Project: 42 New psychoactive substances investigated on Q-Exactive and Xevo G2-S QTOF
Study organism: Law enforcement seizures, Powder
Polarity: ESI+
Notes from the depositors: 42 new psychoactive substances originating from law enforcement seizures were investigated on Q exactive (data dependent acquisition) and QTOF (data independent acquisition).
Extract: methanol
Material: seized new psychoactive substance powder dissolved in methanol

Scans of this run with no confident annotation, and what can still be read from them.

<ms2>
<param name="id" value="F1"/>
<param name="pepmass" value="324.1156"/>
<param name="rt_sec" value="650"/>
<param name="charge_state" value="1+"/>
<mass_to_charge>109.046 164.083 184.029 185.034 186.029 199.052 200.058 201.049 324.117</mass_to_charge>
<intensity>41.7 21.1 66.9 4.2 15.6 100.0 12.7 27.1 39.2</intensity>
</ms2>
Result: Assigned ions: 199.052 C10H12ClO2+, 109.046 C7H6F+. Likely 25C-NBF, COc1cc(CCNCc2ccccc2F)c(OC)cc1Cl (C17H19ClFNO2, [M+H]+). Class: Benzene and substituted derivatives.
Ranked candidates for C17H19ClFNO2 [M+H]+: 25C-NBF, COc1cc(CCNCc2ccccc2F)c(OC)cc1Cl, p=0.74 | something else, p=0.26

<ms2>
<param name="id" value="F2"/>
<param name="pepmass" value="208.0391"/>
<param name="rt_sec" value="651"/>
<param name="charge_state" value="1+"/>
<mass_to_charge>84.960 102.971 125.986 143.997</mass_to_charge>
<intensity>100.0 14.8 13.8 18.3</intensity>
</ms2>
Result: Reads as calcium adduct ion (CaC7H10N3O2+).

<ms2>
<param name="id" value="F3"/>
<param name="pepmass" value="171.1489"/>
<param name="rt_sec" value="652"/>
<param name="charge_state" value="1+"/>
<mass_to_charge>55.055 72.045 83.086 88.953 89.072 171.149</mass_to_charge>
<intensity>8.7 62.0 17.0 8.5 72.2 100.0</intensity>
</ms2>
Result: Assigned ions: 89.072 C3H9N2O+, 83.086 C6H11+, 72.045 C3H6NO+, 55.055 C4H7+. Tentatively 3-Cyclohexyl-1,1-dimethylurea, CN(C)C(=O)NC1CCCCC1 (C9H18N2O, [M+H]+).
Ranked candidates for C9H18N2O [M+H]+: 3-Cyclohexyl-1,1-dimethylurea, CN(C)C(=O)NC1CCCCC1, p=0.50 | something else, p=0.50

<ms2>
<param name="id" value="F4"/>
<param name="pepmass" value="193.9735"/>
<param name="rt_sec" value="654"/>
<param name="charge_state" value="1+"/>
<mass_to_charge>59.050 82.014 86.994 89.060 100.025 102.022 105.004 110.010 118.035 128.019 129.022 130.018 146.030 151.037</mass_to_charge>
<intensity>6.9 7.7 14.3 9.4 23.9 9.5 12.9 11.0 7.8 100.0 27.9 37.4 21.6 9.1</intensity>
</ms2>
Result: No annotation.

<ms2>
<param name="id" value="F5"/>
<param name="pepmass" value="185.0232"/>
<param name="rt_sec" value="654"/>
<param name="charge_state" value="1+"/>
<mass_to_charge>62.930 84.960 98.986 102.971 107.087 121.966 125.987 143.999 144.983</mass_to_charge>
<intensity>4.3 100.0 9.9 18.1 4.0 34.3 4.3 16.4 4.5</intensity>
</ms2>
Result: Reads as inorganic or metal-containing ion.

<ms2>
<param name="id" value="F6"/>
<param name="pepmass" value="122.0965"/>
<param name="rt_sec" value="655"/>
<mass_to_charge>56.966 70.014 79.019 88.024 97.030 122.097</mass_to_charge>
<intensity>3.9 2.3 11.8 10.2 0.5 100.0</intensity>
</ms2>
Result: Ion formula C8H12N+; adduct and structure open. A better scan would help confirm this.

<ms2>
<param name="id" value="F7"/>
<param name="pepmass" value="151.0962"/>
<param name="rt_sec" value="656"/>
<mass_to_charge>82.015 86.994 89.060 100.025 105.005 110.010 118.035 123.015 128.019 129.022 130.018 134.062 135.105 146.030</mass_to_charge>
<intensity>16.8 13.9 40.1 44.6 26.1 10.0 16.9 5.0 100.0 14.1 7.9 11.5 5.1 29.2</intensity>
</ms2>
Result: Ion formula C6H15O4+; adduct and structure open.

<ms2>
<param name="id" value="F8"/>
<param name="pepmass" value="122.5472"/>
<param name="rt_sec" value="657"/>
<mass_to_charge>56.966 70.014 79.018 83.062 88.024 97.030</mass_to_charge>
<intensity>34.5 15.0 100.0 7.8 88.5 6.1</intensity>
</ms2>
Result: Unknown.

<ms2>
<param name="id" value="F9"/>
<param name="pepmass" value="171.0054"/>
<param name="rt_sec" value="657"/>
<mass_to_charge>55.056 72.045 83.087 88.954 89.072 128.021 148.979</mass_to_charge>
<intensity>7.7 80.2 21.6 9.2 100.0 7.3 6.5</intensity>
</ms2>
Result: No annotation.

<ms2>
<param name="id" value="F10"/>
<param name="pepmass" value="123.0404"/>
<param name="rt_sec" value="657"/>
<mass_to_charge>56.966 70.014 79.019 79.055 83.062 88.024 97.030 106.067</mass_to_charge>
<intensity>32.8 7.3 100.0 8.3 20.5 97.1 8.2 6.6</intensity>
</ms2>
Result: Unassigned.

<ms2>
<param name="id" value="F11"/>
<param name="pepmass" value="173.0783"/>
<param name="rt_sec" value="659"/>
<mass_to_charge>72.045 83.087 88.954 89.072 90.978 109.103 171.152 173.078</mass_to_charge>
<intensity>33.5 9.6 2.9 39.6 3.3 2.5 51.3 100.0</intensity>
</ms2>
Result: Ion formula C6H14NaO4+; adduct and structure open. This ion alone may not settle the call. Much of the strong signal is not assigned to this ion.

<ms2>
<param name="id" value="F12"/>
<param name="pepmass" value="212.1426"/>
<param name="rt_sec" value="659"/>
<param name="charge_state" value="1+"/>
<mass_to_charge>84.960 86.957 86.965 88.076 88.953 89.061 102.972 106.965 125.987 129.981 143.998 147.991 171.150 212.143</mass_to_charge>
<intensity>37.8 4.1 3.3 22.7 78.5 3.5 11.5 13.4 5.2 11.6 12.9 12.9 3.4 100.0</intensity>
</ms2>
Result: Best ion formula, uncertain: C13H19NNa+. This ion alone may not settle the call. Much of the strong signal is not assigned to this ion.

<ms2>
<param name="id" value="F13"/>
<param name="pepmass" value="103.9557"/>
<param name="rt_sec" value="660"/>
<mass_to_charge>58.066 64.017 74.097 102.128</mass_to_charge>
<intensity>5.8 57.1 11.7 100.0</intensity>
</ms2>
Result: Unknown.

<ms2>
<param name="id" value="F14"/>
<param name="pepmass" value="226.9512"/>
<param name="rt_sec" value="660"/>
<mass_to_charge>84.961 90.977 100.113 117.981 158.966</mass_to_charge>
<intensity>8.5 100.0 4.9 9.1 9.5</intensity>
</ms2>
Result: Reads as inorganic or metal-containing ion.

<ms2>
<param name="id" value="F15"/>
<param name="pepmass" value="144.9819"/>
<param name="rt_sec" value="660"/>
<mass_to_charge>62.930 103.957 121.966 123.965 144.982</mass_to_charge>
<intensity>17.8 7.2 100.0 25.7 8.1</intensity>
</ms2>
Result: Reads as inorganic or metal-containing ion.

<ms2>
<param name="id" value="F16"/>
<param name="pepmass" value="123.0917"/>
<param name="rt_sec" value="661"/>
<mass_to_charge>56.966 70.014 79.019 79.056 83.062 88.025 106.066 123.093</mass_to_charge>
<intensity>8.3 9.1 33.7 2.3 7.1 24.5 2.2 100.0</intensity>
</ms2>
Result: Best ion formula, uncertain: C7H11N2+. This spectrum alone may not be enough to confirm it.

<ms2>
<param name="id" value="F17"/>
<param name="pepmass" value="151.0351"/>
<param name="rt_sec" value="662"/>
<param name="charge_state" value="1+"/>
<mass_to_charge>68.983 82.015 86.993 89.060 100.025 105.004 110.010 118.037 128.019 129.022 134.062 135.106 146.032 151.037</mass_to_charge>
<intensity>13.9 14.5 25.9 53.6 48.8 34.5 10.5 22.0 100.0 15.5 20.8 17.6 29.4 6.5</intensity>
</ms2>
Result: Reads as magnesium adduct ion (MgC5H7N2O2+).

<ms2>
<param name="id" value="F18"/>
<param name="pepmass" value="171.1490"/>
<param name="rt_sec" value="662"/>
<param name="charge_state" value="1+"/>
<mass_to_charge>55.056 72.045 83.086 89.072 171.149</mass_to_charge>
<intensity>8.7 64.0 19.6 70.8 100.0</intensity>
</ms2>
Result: Peaks explained: 89.072 C3H9N2O+, 83.086 C6H11+, 72.045 C3H6NO+, 55.056 C4H7+. C9H19N2O+; most likely C9H18N2O as [M+H]+. No structure assigned.
Ranked candidates for C9H18N2O [M+H]+: 3-Cyclohexyl-1,1-dimethylurea, CN(C)C(=O)NC1CCCCC1, p=0.28 | something else, p=0.72

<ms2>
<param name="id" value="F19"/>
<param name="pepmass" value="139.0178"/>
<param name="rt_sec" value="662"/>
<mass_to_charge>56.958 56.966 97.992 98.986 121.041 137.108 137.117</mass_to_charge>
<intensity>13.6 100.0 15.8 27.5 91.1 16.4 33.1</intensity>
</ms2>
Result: Reads as calcium adduct ion (CaC4H7N2O+).

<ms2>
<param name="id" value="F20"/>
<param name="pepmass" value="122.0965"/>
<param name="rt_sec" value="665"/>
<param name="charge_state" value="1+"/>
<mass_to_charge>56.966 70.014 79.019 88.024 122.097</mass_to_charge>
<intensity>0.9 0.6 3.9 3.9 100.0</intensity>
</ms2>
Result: Ion formula C8H12N+; adduct and structure open. A better scan would help confirm this.

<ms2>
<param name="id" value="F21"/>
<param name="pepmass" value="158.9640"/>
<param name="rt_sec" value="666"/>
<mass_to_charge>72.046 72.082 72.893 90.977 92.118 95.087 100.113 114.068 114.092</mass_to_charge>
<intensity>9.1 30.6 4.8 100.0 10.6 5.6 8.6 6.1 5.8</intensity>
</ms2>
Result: No confident match or formula.

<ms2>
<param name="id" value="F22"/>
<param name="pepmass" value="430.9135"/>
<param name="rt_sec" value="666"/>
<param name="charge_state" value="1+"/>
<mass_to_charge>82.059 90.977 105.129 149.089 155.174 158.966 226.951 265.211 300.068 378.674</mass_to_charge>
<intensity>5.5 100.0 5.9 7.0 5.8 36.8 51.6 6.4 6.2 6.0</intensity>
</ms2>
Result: Reads as inorganic or metal-containing ion.

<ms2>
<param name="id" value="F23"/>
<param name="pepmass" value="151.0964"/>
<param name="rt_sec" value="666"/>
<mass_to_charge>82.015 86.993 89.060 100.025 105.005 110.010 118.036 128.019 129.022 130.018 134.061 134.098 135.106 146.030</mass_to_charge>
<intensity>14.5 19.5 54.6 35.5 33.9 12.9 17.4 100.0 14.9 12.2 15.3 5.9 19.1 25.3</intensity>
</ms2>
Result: Ion formula C6H15O4+; adduct and structure open.

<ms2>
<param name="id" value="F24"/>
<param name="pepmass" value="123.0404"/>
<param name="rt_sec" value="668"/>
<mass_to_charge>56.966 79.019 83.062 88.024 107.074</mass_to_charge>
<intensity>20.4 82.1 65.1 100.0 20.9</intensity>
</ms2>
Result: No confident match or formula.

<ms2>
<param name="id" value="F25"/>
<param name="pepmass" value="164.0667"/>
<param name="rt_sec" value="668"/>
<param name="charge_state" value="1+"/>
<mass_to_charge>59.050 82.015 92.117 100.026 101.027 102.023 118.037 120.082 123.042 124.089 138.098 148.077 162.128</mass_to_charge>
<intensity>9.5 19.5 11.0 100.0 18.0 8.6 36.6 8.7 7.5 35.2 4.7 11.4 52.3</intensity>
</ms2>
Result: Reads as magnesium adduct ion (MgC6H10N3O+). A better scan would help confirm this.

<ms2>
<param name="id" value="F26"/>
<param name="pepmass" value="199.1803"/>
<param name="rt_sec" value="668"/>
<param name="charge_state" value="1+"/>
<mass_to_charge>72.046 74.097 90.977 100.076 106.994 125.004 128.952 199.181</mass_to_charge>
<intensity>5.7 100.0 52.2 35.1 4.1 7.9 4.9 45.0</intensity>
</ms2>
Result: Main product ions: 100.076 C5H10NO+, 74.097 C4H12N+, 72.046 C3H6NO+. C11H23N2O+; most likely C11H22N2O as [M+H]+. No structure assigned. Class: Organic carbonic acids and derivatives.
Ranked candidates for C11H22N2O [M+H]+: 3-cyclohexyl-1,1-diethylurea, CCN(CC)C(=O)NC1CCCCC1, p=0.36 | something else, p=0.64

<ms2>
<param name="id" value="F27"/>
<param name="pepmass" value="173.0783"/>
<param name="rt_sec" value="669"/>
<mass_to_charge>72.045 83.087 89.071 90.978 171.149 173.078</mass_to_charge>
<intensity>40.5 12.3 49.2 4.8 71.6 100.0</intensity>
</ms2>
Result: Ion formula C6H14NaO4+; adduct and structure open. This ion alone may not settle the call. Much of the strong signal is not assigned to this ion.

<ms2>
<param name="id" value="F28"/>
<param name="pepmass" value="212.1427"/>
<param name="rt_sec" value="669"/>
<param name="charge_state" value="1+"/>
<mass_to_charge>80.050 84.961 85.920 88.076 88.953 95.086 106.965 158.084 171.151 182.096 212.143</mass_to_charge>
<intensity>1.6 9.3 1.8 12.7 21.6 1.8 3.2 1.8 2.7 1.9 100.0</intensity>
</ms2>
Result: Best ion formula, uncertain: C13H19NNa+. This ion alone may not settle the call.

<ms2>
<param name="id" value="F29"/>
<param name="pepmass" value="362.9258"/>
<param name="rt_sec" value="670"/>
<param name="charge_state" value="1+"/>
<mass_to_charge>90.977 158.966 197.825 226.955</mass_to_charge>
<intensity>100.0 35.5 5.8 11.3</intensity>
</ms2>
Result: Reads as salt cluster ion (C5H5O10Na6+).
